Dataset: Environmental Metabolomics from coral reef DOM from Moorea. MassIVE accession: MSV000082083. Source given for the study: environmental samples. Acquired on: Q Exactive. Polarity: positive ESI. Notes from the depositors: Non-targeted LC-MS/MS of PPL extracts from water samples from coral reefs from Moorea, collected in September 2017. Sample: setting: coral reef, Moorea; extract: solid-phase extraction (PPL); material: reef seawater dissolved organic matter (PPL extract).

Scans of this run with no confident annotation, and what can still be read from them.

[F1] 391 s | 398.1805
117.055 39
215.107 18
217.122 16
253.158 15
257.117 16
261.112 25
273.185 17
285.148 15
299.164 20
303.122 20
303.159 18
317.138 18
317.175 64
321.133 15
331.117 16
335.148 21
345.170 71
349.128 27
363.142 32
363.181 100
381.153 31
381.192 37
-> Likely formula C19H24O8 ([M+NH4]+, ion C19H28NO8+). (p = 0.96).
Annotated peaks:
117.055 C5H9O3+
215.107 C14H15O2+ loss of C5H13NO6
217.122 C14H17O2+ loss of C5H11NO6
253.158 C18H21O+ loss of CH7NO7
257.117 C16H17O3+ loss of C3H11NO5
261.112 C15H17O4+ loss of C4H11NO4
273.185 C18H25O2+ loss of CH3NO6
285.148 C18H21O3+ loss of CH7NO5
303.122 C17H19O5+ loss of C2H9NO3
303.159 C18H23O4+ loss of CH5NO4
317.138 C18H21O5+ loss of CH7NO3
321.133 C17H21O6+ loss of C2H7NO2
331.117 C18H19O6+ loss of CH9NO2
335.148 C18H23O6+ loss of CH5NO2
349.128 C18H21O7+ loss of CH7NO

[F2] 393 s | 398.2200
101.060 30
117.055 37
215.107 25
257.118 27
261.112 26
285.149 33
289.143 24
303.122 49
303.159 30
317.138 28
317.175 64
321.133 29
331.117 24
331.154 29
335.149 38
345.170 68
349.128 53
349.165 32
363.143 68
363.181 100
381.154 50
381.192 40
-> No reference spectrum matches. No formula scored well. Fragments with one fitting formula: 117.055 C5H9O3+, 101.060 C5H9O2+.

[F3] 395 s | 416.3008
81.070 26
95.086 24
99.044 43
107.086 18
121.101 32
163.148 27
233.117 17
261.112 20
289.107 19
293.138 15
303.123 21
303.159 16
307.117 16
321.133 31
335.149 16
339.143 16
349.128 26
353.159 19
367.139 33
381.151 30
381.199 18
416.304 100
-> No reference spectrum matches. No formula scored well. Fragments with one fitting formula: 163.148 C12H19+, 121.101 C9H13+, 107.086 C8H11+, 99.044 C5H7O2+, 95.086 C7H11+, 81.070 C6H9+.

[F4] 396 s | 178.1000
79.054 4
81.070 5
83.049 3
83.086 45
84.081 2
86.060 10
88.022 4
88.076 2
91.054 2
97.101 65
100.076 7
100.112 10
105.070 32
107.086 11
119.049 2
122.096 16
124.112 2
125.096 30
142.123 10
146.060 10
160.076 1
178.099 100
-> [M+H]+ of C8H16ClNO; best candidate, uncertain: 8-chlorooctanamide, NC(=O)CCCCCCCCl. (p = 0.62).
Annotated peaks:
79.054 C6H7+ loss of C2H10ClNO
81.070 C6H9+ loss of C2H8ClNO
83.049 C5H7O+ loss of C3H10ClN
83.086 C6H11+ loss of C2H6ClNO
86.060 C4H8NO+ loss of C4H9Cl
97.101 C7H13+ loss of CH4ClNO
100.076 C5H10NO+ loss of C3H7Cl
100.112 C6H14N+ loss of C2H3ClO
142.123 C8H16NO+ loss of HCl
178.099 C8H17ClNO+ precursor
Candidates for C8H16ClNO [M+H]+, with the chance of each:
62% 8-chlorooctanamide, NC(=O)CCCCCCCCl
38% something else

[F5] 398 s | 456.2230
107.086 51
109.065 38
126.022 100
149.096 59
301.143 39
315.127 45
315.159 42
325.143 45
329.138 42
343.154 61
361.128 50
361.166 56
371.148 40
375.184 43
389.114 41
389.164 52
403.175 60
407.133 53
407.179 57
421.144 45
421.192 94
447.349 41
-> Likely formula C22H30O9 ([M+NH4]+, ion C22H34NO9+).

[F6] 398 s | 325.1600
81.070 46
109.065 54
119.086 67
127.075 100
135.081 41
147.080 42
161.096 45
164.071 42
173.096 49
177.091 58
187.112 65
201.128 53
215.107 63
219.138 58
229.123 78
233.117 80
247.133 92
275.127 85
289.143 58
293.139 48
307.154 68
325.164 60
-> Reads as calcium adduct ion (CaC12H31NO4S+). (p = 0.54)

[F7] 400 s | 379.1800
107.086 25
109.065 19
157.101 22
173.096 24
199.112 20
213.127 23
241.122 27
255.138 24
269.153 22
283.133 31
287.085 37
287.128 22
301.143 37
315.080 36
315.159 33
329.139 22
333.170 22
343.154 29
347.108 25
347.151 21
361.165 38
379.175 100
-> Reads as calcium adduct ion (CaC16H34NO4Cl+). (p = 0.55)

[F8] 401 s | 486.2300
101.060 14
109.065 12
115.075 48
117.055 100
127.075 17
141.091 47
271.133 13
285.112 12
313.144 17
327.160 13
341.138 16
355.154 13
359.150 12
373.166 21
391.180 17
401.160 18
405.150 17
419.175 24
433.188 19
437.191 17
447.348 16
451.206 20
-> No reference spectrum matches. No formula scored well. Fragments with one fitting formula: 141.091 C8H13O2+, 127.075 C7H11O2+, 117.055 C5H9O3+, 115.075 C6H11O2+, 109.065 C7H9O+, 101.060 C5H9O2+.

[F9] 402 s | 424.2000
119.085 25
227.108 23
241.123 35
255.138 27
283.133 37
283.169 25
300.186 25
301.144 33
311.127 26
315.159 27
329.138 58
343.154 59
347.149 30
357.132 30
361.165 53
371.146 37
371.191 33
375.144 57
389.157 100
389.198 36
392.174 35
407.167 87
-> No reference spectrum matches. No formula scored well. Losses from the precursor: CH4O to 392.174. Fragments with one fitting formula: 119.085 C9H11+.

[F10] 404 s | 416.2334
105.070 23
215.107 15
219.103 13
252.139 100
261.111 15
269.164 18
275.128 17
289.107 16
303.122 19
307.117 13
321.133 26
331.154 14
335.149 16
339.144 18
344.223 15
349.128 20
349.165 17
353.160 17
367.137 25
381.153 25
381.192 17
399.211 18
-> Likely formula C26H29N3O2 ([M+H]+, ion C26H30N3O2+).

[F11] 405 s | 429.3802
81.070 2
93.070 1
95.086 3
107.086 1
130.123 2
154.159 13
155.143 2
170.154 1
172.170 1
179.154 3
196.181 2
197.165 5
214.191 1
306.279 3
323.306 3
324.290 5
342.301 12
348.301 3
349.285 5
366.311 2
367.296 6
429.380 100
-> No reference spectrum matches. Tentative formulas, best first: C23H49N4O3+ 0.14. Fragments with one fitting formula: 172.170 C10H22NO+, 170.154 C10H20NO+, 155.143 C10H19O+, 154.159 C10H20N+, 130.123 C7H16NO+, 107.086 C8H11+, 95.086 C7H11+, 93.070 C7H9+, 81.070 C6H9+.

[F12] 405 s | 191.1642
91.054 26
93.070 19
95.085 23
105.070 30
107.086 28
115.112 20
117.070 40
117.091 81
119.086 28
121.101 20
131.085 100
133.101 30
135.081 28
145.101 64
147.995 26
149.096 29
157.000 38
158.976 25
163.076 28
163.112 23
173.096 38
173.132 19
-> Likely formula C10H22O3 ([M+H]+, ion C10H23O3+). Much of the strong signal is not assigned to this ion.

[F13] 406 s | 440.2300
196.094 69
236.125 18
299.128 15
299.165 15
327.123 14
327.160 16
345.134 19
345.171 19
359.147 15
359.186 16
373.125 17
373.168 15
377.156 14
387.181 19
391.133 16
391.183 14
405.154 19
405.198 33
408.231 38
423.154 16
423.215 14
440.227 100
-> Likely formula C22H30O8 ([M+NH4]+, ion C22H34NO8+).

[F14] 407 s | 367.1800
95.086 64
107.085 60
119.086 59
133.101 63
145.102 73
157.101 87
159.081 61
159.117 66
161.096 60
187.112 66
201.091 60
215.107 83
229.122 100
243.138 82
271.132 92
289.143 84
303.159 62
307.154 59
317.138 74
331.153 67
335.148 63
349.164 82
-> Reads as calcium adduct ion (CaC18H31O5+). (p = 0.52)

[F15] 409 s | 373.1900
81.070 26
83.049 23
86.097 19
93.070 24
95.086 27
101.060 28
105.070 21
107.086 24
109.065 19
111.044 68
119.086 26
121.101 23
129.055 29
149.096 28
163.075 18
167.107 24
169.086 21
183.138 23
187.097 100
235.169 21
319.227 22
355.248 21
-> Possibly a dimer of the ion at 187.097. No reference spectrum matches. No formula scored well. Fragments with one fitting formula: 169.086 C9H13O3+, 149.096 C10H13O+, 129.055 C6H9O3+, 121.101 C9H13+, 119.086 C9H11+, 111.044 C6H7O2+, 109.065 C7H9O+, 107.086 C8H11+, 105.070 C8H9+, 101.060 C5H9O2+, 95.086 C7H11+, 93.070 C7H9+, 86.097 C5H12N+, 83.049 C5H7O+, 81.070 C6H9+. Possible markers: 86.097 (leucine or isoleucine immonium).

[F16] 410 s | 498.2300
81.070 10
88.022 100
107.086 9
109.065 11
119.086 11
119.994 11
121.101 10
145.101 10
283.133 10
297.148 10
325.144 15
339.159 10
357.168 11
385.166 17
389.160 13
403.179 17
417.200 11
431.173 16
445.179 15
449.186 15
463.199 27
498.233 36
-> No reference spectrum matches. No formula scored well. Fragments with one fitting formula: 145.101 C11H13+, 121.101 C9H13+, 119.086 C9H11+, 109.065 C7H9O+, 107.086 C8H11+, 81.070 C6H9+.

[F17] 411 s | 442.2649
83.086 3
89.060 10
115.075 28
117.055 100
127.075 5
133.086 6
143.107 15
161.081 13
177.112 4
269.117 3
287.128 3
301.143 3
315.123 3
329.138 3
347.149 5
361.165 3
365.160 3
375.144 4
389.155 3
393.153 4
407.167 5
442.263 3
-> Likely formula C19H36O10 ([M+NH4]+, ion C19H40NO10+). Likely class: Carboxylic acids and derivatives. (p = 0.88).
Annotated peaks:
89.060 C4H9O2+
115.075 C6H11O2+
117.055 C5H9O3+
127.075 C7H11O2+
133.086 C6H13O3+
143.107 C8H15O2+
161.081 C7H13O4+
177.112 C8H17O4+
442.263 C19H40NO10+ precursor

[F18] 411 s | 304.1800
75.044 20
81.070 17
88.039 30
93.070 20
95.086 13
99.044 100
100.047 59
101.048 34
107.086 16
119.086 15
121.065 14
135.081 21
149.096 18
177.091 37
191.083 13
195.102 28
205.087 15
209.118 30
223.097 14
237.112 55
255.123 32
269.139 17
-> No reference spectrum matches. No formula scored well. Fragments with one fitting formula: 119.086 C9H11+, 107.086 C8H11+, 99.044 C5H7O2+, 95.086 C7H11+, 93.070 C7H9+, 88.039 C3H6NO2+, 81.070 C6H9+, 75.044 C3H7O2+.

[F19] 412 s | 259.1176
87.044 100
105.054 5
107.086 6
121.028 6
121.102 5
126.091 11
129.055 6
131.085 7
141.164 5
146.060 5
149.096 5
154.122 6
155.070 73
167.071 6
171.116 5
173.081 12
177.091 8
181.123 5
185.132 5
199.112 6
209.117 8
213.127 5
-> Likely formula C12H18O6 ([M+H]+, ion C12H19O6+). (p = 0.85).
Annotated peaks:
87.044 C4H7O2+ loss of C8H12O4
105.054 C4H9O3+ loss of C8H10O3
107.086 C8H11+ loss of C4H8O6
121.028 C7H5O2+ loss of C5H14O4
121.102 C9H13+ loss of C3H6O6
129.055 C6H9O3+ loss of C6H10O3
131.085 C10H11+ loss of C2H8O6
149.096 C10H13O+ loss of C2H6O5
155.070 C8H11O3+ loss of C4H8O3
167.071 C9H11O3+ loss of C3H8O3
173.081 C8H13O4+ loss of C4H6O2
177.091 C11H13O2+ loss of CH6O4
181.123 C11H17O2+ loss of CH2O4

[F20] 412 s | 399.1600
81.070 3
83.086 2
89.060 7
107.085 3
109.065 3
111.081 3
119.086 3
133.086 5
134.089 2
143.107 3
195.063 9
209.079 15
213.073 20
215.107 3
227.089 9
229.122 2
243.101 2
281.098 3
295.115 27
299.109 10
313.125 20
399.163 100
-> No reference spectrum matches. No formula scored well. Fragments with one fitting formula: 143.107 C8H15O2+, 133.086 C6H13O3+, 119.086 C9H11+, 111.081 C7H11O+, 109.065 C7H9O+, 107.085 C8H11+, 89.060 C4H9O2+, 83.086 C6H11+, 81.070 C6H9+. Possible markers: 133.086 (polyethylene glycol unit), 89.060 (polyethylene glycol unit).

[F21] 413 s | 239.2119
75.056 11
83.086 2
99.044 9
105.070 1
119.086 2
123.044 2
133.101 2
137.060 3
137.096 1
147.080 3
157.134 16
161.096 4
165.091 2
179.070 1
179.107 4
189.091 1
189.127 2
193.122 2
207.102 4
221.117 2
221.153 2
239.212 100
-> Tentative composition C14H27N2O+. This scan alone may not settle the call.

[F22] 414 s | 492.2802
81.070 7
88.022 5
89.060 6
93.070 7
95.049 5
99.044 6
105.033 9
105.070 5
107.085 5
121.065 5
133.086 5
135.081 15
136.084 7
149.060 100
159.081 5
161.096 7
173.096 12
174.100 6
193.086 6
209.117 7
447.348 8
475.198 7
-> Tentative composition C23H42NO10+. This spectrum alone may not be enough to confirm it. (p = 0.60).
Annotated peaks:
81.070 C6H9+
89.060 C4H9O2+
93.070 C7H9+
95.049 C6H7O+
99.044 C5H7O2+
105.033 C7H5O+
105.070 C8H9+
107.085 C8H11+
121.065 C8H9O+
133.086 C6H13O3+
135.081 C9H11O+
149.060 C9H9O2+
159.081 C11H11O+
161.096 C11H13O+
173.096 C12H13O+
193.086 C11H13O3+
209.117 C12H17O3+
Candidates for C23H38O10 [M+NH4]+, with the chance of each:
37% O=C(OCCOCCOCCOCCOCCOCCOCCOCCO)c1ccccc1
63% something else
